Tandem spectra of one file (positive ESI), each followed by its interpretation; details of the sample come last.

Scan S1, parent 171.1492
171.149|824 [C9H19N2O+ (precursor)] 159.870|60 139.988|71 122.908|74 116.972|455
89.071|999 [C3H9N2O+ (C6H10 lost)] 72.045|729 [C3H6NO+ (C6H13N lost)] 50.918|60
What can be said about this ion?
Tentatively 3-Cyclohexyl-1,1-dimethylurea, CN(C)C(=O)NC1CCCCC1 (C9H18N2O, [M+H]+). Retention 10.4 min.
Possible structures for C9H18N2O [M+H]+ (probability): 3-Cyclohexyl-1,1-dimethylurea, CN(C)C(=O)NC1CCCCC1 56%; something else 44%

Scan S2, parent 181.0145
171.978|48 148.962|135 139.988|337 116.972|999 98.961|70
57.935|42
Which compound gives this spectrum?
Reads as inorganic or metal-containing ion. Retention 10.5 min.

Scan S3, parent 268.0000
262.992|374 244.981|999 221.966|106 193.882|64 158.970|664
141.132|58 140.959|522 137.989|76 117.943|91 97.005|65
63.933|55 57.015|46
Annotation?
Reads as inorganic or metal-containing ion. Retention 10.5 min.

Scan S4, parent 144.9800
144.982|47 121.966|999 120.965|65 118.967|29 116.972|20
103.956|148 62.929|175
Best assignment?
Reads as inorganic or metal-containing ion. Retention 10.5 min.

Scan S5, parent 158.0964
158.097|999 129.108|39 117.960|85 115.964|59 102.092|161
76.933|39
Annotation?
Reads as inorganic or metal-containing ion. This scan alone may not settle the call. Retention 10.6 min.

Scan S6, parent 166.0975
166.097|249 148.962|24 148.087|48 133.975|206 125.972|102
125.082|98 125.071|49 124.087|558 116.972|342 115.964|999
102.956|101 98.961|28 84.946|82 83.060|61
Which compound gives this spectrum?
The ion is C8H12N3O+. This scan alone may not settle the call. Some main peaks are unassigned, so the spectrum may be mixed. Retention 10.6 min.

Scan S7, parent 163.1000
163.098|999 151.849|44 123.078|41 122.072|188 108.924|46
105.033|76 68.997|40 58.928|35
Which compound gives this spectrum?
Best ion formula, uncertain: C8H11N4+. Retention 10.7 min.

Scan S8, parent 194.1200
194.117|999 [C11H16NO2+ (precursor)] 157.888|62 152.082|69 149.809|61 135.044|443 [C8H7O2+ (C3H9N lost)]
129.054|52 82.962|55 58.066|202 [C3H8N+]
What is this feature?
Ion C11H16NO2+, likely [M+H]+ of C11H15NO2; structure open. Retention 10.7 min.

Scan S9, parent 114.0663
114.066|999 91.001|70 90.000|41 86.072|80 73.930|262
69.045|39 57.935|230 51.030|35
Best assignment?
Ion C4H8N3O+, likely [M+H]+ of C4H7N3O; structure open. Retention 10.7 min.

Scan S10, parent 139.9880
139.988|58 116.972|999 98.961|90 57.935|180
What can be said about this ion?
Reads as inorganic or metal-containing ion. Retention 10.7 min.

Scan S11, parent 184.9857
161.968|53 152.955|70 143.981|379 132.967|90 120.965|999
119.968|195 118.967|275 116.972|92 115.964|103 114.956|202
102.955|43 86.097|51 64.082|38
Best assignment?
Reads as inorganic or metal-containing ion. Retention 10.7 min.

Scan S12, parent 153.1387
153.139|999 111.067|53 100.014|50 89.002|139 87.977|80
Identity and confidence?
Best ion formula, uncertain: C9H17N2+. This scan alone may not settle the call. Retention 10.7 min.

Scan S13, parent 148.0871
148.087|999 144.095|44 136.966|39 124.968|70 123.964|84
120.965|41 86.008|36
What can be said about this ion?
The ion is C8H10N3+. This scan alone may not settle the call. Retention 10.8 min.

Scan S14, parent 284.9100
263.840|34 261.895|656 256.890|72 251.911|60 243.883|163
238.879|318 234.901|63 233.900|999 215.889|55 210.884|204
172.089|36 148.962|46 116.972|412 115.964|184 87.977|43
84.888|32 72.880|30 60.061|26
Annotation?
Reads as inorganic or metal-containing ion. Retention 10.9 min.

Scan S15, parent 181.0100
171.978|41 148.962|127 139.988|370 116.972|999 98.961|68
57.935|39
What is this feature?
Reads as inorganic or metal-containing ion. Retention 11.0 min.

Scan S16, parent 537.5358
465.309|42 299.304|251 283.282|59 282.279|999 [C18H36NO+] 281.295|392 [C18H37N2+]
154.112|39 117.923|47 106.906|31
Identity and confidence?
[M+H]+ of C34H68N2O2; a weak lead is N-[2-(hexadecanoylamino)ethyl]hexadecanamide, CCCCCCCCCCCCCCCC(=O)NCCNC(=O)CCCCCCCCCCCCCCC or something close to it. Likely class: Fatty Acyls. Retention 11.0 min.
Possible structures for C34H68N2O2 [M+H]+ (probability): N-[2-(hexadecanoylamino)ethyl]hexadecanamide, CCCCCCCCCCCCCCCC(=O)NCCNC(=O)CCCCCCCCCCCCCCC 68%; something else 32%

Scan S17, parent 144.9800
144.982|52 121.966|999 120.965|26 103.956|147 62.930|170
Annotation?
Reads as inorganic or metal-containing ion. This scan alone may not settle the call. Retention 11.1 min.

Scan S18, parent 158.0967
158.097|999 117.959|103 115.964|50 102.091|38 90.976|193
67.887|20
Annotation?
Reads as inorganic or metal-containing ion. Retention 11.1 min.

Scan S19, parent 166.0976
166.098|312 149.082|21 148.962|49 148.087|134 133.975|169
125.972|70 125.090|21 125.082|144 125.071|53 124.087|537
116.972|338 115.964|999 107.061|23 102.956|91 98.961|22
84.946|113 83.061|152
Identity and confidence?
The ion is C8H12N3O+. This scan alone may not settle the call. Some main peaks are unassigned, so the spectrum may be mixed. Retention 11.1 min.

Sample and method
MS platform: Q Exactive
Run type: blank
Dataset: ABX 3D Mouse Plates 22-28
Tags: 3DMouse
Accession: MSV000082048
